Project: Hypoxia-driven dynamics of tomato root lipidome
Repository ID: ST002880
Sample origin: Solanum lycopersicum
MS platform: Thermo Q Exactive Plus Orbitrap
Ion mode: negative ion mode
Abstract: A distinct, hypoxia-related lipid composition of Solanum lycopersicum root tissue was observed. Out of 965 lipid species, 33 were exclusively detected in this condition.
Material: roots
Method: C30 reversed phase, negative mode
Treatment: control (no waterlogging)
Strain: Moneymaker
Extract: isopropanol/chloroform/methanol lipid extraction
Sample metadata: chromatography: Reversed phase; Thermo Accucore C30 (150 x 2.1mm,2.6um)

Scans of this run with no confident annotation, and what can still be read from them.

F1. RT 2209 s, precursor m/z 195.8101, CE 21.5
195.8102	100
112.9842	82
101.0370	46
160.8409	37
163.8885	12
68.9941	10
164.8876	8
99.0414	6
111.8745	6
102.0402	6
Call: Reads as inorganic or metal-containing ion.

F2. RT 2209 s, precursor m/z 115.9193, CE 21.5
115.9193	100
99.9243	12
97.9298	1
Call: Reads as inorganic or metal-containing ion. This scan alone may not settle the call.

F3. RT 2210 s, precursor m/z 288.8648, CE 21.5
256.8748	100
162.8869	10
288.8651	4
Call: Reads as inorganic or metal-containing ion.

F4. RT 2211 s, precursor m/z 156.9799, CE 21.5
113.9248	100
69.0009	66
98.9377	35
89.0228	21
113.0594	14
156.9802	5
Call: Reads as inorganic or metal-containing ion. This scan alone may not settle the call.

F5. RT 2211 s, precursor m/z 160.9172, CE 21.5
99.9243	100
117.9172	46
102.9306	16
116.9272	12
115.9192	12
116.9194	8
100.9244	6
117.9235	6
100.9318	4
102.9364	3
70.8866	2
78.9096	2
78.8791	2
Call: Reads as inorganic or metal-containing ion. The spectrum may be mixed.

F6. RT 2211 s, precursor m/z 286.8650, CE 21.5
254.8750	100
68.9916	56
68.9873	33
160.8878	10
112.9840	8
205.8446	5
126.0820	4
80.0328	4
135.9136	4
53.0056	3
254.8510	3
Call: Reads as inorganic or metal-containing ion.

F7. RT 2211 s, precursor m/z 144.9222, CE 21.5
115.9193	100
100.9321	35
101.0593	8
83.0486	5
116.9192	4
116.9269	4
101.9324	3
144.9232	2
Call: Reads as inorganic or metal-containing ion.

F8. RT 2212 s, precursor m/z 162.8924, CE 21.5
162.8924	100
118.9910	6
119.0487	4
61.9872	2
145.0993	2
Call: Reads as inorganic or metal-containing ion. This scan alone may not settle the call.

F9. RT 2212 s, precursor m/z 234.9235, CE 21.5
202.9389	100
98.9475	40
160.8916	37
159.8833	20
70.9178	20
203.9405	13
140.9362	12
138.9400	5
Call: Reads as inorganic or metal-containing ion. The spectrum may be mixed.

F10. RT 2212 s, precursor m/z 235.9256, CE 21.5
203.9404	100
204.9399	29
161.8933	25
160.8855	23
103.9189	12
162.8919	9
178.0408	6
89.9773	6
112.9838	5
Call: Reads as inorganic or metal-containing ion. The spectrum may be mixed.

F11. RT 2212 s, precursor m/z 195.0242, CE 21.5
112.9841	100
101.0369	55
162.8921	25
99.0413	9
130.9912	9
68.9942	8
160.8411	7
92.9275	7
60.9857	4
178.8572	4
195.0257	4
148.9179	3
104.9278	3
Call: Reads as inorganic or metal-containing ion. The spectrum may be mixed.

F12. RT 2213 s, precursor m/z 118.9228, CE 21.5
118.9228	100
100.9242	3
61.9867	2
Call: Reads as inorganic or metal-containing ion. This scan alone may not settle the call.

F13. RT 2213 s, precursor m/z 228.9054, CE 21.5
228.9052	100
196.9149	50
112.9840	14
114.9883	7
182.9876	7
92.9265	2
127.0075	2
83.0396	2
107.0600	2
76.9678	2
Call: Reads as inorganic or metal-containing ion.

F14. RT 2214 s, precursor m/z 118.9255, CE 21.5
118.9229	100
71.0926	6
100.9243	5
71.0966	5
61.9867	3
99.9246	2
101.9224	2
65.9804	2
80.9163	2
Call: Reads as inorganic or metal-containing ion.

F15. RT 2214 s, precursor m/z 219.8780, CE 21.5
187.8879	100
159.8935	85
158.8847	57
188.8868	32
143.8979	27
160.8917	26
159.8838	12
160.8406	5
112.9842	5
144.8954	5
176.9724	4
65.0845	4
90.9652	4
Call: Reads as inorganic or metal-containing ion.

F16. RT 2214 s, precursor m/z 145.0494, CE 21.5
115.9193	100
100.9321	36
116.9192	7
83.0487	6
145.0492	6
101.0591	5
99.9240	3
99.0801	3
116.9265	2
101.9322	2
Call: Reads as inorganic or metal-containing ion. The spectrum may be mixed.

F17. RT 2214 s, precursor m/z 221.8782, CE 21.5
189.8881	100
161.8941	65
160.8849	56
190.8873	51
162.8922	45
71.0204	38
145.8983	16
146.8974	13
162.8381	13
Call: Reads as inorganic or metal-containing ion.

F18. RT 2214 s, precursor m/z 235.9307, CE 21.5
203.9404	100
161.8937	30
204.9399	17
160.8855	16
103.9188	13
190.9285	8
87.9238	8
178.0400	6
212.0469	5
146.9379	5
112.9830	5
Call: Reads as inorganic or metal-containing ion. The spectrum may be mixed.

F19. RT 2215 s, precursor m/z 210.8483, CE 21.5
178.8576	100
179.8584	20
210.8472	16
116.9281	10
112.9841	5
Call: Reads as inorganic or metal-containing ion.
